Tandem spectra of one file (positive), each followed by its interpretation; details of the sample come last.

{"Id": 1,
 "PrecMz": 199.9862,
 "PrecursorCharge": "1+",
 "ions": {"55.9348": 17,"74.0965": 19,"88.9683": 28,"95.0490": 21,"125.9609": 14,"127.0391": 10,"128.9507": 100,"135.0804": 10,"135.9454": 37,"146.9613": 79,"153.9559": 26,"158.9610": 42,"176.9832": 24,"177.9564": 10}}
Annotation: Likely inorganic or metal-containing ion. Confidence 0.80. tR 56 s.

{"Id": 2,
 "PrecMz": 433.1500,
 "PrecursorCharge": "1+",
 "ions": {"61.9422": 3,"65.9958": 3,"123.0454": 17,"139.0401": [8, "C7H7O3+"],"151.0408": 25,"163.0398": [4, "C9H7O3+"],"175.0380": [8, "C10H7O3+"],"181.0495": [100, "C9H9O4+"],"182.0552": 8,"216.1373": 4,"219.0672": 7,"303.0853": [36, "C16H15O6+"],"352.3962": 5,"433.1474": [77, "C22H25O9+ (precursor)"]}}
Annotation: Tentative composition C22H25O9+. Confidence 0.88. tR 56 s.

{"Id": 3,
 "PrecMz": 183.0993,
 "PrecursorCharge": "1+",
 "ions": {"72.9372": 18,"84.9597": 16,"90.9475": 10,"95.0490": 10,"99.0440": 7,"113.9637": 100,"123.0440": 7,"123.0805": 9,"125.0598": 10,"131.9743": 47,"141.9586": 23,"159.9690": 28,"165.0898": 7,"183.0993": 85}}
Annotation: Tentative composition C6H11N6O+. This scan alone may not settle the call. Some main peaks are unassigned, so the spectrum may be mixed. tR 58 s.

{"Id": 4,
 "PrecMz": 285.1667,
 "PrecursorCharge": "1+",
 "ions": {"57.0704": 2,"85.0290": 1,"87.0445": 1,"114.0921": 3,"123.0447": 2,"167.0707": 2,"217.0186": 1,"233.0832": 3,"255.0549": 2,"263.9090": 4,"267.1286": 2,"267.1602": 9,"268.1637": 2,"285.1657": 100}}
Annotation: Fragments with one fitting formula: 87.0445 C4H7O2+, 85.0290 C4H5O2+, 57.0704 C4H9+. tR 58 s.

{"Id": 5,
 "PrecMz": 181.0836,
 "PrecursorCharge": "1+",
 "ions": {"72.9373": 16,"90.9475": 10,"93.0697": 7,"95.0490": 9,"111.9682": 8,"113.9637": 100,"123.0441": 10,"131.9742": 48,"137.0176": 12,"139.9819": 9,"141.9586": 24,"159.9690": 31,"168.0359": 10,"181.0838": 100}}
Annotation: Likely inorganic or metal-containing ion. Confidence 0.80. tR 59 s.

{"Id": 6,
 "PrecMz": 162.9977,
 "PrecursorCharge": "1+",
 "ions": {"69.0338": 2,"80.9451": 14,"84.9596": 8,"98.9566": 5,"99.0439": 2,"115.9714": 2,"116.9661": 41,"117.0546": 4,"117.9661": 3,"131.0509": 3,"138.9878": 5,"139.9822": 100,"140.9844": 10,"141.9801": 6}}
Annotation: Likely inorganic or metal-containing ion. Confidence 0.80. tR 59 s.

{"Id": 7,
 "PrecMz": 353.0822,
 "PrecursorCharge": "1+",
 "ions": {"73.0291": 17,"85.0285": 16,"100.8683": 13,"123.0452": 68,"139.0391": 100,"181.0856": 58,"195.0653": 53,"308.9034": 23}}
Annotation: Formula candidates: C11H17N2O11+ (score 0.41, explains 83%). Fragments with one fitting formula: 123.0452 C7H7O2+, 85.0285 C4H5O2+, 73.0291 C3H5O2+. tR 59 s.

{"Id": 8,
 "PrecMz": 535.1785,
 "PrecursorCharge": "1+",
 "ions": {"63.0101": 2,"120.1413": 2,"139.0403": 11,"175.0364": [25, "C8H8NaO3+"],"205.0495": [3, "C11H9O4+"],"242.1391": 3,"344.0020": [11, "C12H8O12+•"],"373.1288": [5, "C20H21O7+"],"374.1358": 3,"375.9128": 3,"386.1671": [3, "C20H27NaO6+•"],"535.1791": [100, "C24H32NaO12+ (precursor)"]}}
Annotation: Likely formula C24H32O12 ([M+Na]+, ion C24H32NaO12+). This scan alone may not settle the call. Confidence 0.72. tR 60 s.

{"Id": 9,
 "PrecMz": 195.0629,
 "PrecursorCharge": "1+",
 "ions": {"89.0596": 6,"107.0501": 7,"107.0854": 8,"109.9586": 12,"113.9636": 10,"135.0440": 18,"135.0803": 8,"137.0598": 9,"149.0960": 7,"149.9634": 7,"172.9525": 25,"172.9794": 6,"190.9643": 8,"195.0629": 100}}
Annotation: Composition C8H12NaO4+; not identified further. Another ion of the same compound would help confirm this. tR 61 s.

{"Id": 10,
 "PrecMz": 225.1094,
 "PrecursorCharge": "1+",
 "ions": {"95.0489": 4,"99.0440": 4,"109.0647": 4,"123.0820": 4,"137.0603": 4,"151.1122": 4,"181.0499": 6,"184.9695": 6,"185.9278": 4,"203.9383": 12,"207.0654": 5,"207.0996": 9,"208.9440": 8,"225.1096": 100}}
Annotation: Likely formula C10H18O4 ([M+Na]+, ion C10H18NaO4+). tR 61 s.

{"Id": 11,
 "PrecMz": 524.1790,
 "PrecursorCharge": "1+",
 "ions": {"85.0290": 2,"123.0441": [8, "C7H7O2+"],"129.0556": 2,"139.0394": [8, "C7H7O3+"],"151.0389": [24, "C8H7O3+"],"163.0408": 2,"165.0561": 4,"181.0520": 6,"193.0520": 2,"285.0783": 1,"303.0853": [100, "C16H15O6+"],"304.0887": 18,"312.9779": 1,"319.0155": 2}}
Annotation: Likely formula C24H26O12 ([M+NH4]+, ion C24H30NO12+). Confidence 0.90. tR 62 s.

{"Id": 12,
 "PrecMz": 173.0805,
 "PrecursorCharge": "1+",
 "ions": {"81.0699": [55, "C6H9+ loss of C2H4O4"],"97.0647": [45, "C6H9O+ loss of C2H4O3"],"109.0648": [79, "C7H9O+ loss of CH2O2 + H2O"],"111.0440": [27, "C6H7O2+ loss of C2H6O2"],"122.0192": 16,"127.0754": [34, "C7H11O2+ loss of CH2O2"],"130.9664": 16,"137.0598": [100, "C8H9O2+ loss of 2 H2O"],"138.0631": 12,"139.0755": 15,"148.9769": 38,"150.0141": 30,"155.0704": [20, "C8H11O3+ loss of H2O"],"173.0803": [22, "C8H13O4+ (precursor)"]}}
Annotation: Likely formula C8H12O4 ([M+H]+, ion C8H13O4+). Confidence 0.80. tR 62 s.

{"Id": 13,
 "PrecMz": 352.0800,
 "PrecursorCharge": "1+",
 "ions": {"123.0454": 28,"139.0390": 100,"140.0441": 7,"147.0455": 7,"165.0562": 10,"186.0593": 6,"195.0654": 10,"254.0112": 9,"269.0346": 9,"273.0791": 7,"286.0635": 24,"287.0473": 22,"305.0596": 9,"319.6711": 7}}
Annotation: Formula candidates: C11H18N3O8S+ (score 0.09, explains 82%). tR 63 s.

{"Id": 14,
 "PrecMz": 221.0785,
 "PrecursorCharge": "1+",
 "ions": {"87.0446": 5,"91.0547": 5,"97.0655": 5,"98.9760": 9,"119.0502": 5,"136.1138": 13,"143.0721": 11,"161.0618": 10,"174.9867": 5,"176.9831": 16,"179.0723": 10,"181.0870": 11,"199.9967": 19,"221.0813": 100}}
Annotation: Fragments with one fitting formula: 97.0655 C6H9O+, 91.0547 C7H7+, 87.0446 C4H7O2+. tR 63 s.

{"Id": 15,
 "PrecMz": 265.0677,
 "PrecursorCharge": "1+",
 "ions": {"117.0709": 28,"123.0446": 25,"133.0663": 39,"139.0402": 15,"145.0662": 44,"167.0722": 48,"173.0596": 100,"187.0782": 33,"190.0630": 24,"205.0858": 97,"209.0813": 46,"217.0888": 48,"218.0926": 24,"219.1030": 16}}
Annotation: Fragments with one fitting formula: 123.0446 C7H7O2+. tR 65 s.

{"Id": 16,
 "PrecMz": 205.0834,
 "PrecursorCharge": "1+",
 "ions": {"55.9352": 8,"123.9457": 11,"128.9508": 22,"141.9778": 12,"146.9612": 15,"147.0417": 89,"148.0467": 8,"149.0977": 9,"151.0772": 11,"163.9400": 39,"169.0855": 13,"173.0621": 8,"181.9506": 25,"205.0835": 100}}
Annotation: Tentative composition C10H14NaO3+. tR 65 s.

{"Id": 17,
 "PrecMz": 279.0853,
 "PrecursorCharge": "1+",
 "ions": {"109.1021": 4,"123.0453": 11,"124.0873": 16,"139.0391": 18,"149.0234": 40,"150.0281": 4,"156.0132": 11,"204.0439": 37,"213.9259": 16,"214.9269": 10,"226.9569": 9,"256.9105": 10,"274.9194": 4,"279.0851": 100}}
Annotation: Fragments with one fitting formula: 109.1021 C8H13+. tR 65 s.

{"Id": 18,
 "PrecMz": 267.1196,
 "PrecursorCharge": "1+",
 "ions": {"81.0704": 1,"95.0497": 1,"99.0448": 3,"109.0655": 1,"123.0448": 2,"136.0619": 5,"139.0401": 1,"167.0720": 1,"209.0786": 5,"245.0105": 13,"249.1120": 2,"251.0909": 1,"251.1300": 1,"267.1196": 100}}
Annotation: Tentative composition C12H20NaO5+. This scan alone may not settle the call. tR 66 s.

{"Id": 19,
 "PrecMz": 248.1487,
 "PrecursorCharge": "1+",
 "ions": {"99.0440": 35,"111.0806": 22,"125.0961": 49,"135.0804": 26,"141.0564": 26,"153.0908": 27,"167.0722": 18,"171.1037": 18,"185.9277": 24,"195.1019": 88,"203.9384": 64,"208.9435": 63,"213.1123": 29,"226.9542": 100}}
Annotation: Likely formula C11H18O5 ([M+NH4]+, ion C11H22NO5+). tR 67 s.

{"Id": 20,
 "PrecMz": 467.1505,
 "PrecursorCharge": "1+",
 "ions": {"97.0292": [2, "C5H5O2+"],"123.0452": [5, "C7H7O2+"],"133.0511": 2,"139.0392": [9, "C7H7O3+"],"155.0702": [13, "C8H11O3+"],"185.0450": [5, "C8H9O5+"],"219.7793": 1,"225.1126": [5, "C12H17O4+"],"277.1822": 1,"304.0955": 4,"305.1021": [6, "C16H17O6+"],"309.0958": 1,"378.4242": 1,"467.1524": [100, "C20H28NaO11+ (precursor)"]}}
Annotation: Likely formula C20H28O11 ([M+Na]+, ion C20H28NaO11+). Another ion of the same compound would help confirm this. Confidence 0.87. tR 67 s.

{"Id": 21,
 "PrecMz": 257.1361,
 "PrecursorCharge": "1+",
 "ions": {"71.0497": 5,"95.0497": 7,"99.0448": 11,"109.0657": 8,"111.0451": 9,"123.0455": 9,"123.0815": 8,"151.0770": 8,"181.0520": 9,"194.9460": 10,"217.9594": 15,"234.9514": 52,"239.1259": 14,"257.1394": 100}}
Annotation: Tentative composition C13H21O5+. The call may need more than this one scan. tR 67 s.

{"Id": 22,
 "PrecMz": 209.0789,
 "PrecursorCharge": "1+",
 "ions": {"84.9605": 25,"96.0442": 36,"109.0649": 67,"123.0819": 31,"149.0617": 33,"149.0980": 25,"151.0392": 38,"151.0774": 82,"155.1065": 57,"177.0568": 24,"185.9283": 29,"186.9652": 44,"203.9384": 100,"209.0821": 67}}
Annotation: Unknown. tR 68 s.

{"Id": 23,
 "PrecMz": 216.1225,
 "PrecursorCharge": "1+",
 "ions": {"72.0809": 12,"93.0698": [14, "C7H9+"],"95.0490": [14, "C6H7O+"],"99.0440": [31, "C5H7O2+"],"101.0597": [11, "C5H9O2+"],"111.0804": [10, "C7H11O+"],"135.0805": [14, "C9H11O+ loss of CH7NO3"],"139.0771": 15,"153.0930": 15,"163.0775": 10,"181.0858": [60, "C10H13O3+ loss of H2O + NH3"],"192.9511": 9,"193.9477": 10,"194.9436": 100}}
Annotation: Likely formula C10H14O4 ([M+NH4]+, ion C10H18NO4+). Confidence 0.98. tR 68 s.
Possible structures for C10H14O4 [M+NH4]+ (probability): 1-(2-methyl-5-oxooxolan-2-yl)pentane-1,4-dione, CC(=O)CCC(=O)C1(C)CCC(=O)O1 (11%); CC1C2OC3(C)CC(=O)C1CC3(O)O2 (5%); something else (84%)

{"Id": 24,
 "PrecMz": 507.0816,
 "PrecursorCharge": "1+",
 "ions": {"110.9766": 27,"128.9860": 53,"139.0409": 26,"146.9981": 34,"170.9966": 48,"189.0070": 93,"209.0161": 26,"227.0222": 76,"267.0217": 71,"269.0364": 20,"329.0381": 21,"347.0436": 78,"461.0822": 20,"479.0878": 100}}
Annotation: Likely metal adduct ion. Confidence 0.75. tR 69 s.

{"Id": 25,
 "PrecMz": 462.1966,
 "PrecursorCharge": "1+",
 "ions": {"69.0337": [5, "C4H5O+"],"81.0336": [5, "C5H5O+"],"85.0283": [4, "C4H5O2+"],"99.0439": [4, "C5H7O2+"],"115.0388": [7, "C5H7O3+"],"123.0441": 4,"129.0545": [16, "C6H9O3+"],"133.0648": [100, "C9H9O+"],"134.0680": 10,"139.0390": [12, "C7H7O3+"],"167.0724": 7,"205.0867": [5, "C12H13O3+"],"235.0999": 5,"265.1064": [5, "C14H17O5+"]}}
Annotation: Likely formula C20H28O11 ([M+NH4]+, ion C20H32NO11+). This scan alone may not settle the call. Confidence 0.88. tR 70 s.

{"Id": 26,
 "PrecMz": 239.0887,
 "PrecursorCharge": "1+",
 "ions": {"98.9750": 12,"123.0440": [34, "C7H7O2+"],"128.9859": 21,"139.0390": [88, "C7H7O3+"],"146.9965": 25,"147.0438": [12, "C9H7O2+ loss of CH9NaO3"],"167.0702": [15, "C9H11O3+ loss of CH5NaO2"],"179.0703": [17, "C10H11O3+ loss of H5NaO2"],"183.0336": 14,"194.9435": 26,"217.9598": 25,"221.0796": [15, "C10H14NaO4+ loss of H2O"],"227.0228": 14,"239.0889": [100, "C10H16NaO5+ (precursor)"]}}
Annotation: Tentative composition C10H16NaO5+. Confidence 0.56. tR 70 s.

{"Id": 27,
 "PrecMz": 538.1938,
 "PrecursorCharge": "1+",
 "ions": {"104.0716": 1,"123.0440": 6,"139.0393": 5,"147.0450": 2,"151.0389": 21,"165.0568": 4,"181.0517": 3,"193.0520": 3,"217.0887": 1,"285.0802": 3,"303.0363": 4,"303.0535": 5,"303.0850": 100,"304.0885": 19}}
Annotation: Formula candidates: C25H32NO12+ (score 0.20, explains 100%). tR 71 s.

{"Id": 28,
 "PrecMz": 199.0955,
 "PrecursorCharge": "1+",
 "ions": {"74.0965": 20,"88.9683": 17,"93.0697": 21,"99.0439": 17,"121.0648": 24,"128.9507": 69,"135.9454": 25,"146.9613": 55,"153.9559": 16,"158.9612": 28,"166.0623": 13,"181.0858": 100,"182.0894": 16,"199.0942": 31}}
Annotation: Composition C10H15O4+; not identified further. This scan alone may not settle the call. Some main peaks are unassigned, so the spectrum may be mixed. tR 72 s.

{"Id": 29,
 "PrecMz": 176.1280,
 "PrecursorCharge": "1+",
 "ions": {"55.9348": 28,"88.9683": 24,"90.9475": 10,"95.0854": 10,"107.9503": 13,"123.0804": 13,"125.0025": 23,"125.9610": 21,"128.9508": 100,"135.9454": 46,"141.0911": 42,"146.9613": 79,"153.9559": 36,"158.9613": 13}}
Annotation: Likely formula C8H14O3 ([M+NH4]+, ion C8H18NO3+). Some main peaks are unassigned, so the spectrum may be mixed. tR 73 s.

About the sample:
Organism: Homo sapiens
Mass spectrometer: Q Exactive
Study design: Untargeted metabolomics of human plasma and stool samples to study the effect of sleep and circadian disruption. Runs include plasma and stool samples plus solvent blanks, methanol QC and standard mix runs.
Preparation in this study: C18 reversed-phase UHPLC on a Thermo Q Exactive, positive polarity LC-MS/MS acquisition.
This injection: method: C18 RP-UHPLC, positive mode, Q Exactive; material: feces
Data set: ONR HumanStudy
Accession: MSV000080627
